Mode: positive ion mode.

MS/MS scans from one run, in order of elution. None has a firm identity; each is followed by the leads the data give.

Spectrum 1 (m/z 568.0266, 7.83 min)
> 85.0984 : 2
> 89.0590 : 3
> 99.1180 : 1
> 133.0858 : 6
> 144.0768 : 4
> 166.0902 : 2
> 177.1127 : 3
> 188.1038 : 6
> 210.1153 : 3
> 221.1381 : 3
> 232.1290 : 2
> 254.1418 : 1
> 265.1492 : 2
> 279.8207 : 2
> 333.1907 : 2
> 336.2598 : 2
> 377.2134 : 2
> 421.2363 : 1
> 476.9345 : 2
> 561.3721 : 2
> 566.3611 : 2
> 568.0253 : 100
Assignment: Low-mass fragments fit 144.0768 C5H10N3O2+, 133.0858 C6H13O3+, 89.0590 C4H9O2+. Possible markers: 133.0858 (polyethylene glycol unit), 89.0590 (polyethylene glycol unit).

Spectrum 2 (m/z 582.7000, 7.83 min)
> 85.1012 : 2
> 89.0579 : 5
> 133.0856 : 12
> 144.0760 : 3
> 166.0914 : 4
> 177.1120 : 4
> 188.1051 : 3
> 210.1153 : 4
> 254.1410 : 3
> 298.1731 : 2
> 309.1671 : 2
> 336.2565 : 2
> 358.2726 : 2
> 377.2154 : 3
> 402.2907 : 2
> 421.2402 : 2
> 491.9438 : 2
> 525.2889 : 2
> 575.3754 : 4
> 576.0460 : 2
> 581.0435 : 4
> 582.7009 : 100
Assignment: Low-mass fragments fit 144.0760 C5H10N3O2+, 85.1012 C6H13+.

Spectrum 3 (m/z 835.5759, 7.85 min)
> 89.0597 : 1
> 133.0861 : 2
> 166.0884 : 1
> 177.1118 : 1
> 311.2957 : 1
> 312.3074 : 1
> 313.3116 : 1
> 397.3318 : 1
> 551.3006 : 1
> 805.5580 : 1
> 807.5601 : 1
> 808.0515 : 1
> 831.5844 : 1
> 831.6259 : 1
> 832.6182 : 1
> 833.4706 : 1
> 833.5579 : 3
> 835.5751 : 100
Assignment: Best ion formula, uncertain: C42H84NaO14+.

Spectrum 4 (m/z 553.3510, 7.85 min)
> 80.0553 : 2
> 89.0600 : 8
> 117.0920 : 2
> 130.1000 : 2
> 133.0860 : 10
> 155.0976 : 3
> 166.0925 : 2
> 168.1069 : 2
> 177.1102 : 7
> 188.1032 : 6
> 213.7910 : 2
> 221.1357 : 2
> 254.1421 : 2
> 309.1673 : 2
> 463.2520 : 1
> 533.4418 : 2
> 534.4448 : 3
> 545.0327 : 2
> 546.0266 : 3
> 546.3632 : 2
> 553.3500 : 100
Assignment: Best ion formula, uncertain: C32H50NaO6+. A better scan would help confirm this.

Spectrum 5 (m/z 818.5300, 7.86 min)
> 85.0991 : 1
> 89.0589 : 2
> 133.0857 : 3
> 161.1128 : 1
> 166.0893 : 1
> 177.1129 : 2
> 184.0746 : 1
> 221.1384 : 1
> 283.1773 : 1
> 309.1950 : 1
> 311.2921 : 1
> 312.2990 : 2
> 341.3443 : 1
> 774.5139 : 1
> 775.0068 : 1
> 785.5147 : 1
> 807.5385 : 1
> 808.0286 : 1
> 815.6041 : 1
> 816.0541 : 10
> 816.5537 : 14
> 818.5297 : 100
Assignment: Best ion formula, uncertain: C46H77NO9P+. A better scan would help confirm this.

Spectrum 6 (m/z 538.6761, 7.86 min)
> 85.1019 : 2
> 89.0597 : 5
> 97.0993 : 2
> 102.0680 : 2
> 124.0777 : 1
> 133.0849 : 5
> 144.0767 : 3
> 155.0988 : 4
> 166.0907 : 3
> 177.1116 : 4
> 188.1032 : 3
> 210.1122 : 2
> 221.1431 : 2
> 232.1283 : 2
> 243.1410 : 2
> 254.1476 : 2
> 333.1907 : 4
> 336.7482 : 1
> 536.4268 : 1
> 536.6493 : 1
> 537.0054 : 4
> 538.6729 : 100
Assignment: Low-mass fragments fit 144.0767 C5H10N3O2+, 89.0597 C4H9O2+. Possible markers: 89.0597 (polyethylene glycol unit).

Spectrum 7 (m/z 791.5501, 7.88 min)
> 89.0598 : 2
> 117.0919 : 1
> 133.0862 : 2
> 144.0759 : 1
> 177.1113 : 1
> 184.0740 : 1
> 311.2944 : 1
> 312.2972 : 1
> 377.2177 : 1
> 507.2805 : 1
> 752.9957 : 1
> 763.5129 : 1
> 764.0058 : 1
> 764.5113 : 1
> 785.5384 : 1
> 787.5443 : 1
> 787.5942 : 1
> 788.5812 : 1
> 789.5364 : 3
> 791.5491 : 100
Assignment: Best ion formula, uncertain: C41H80N2O10P+. A better scan would help confirm this.

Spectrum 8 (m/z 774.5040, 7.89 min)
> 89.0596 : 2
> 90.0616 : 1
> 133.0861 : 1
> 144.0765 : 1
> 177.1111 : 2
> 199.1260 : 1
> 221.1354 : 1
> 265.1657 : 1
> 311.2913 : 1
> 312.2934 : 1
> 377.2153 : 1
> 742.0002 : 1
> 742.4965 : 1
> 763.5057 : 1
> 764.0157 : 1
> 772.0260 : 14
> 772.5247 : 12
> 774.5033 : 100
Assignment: Low-mass fragments fit 144.0765 C5H10N3O2+, 133.0861 C6H13O3+, 89.0596 C4H9O2+. Possible markers: 89.0596 (polyethylene glycol unit).
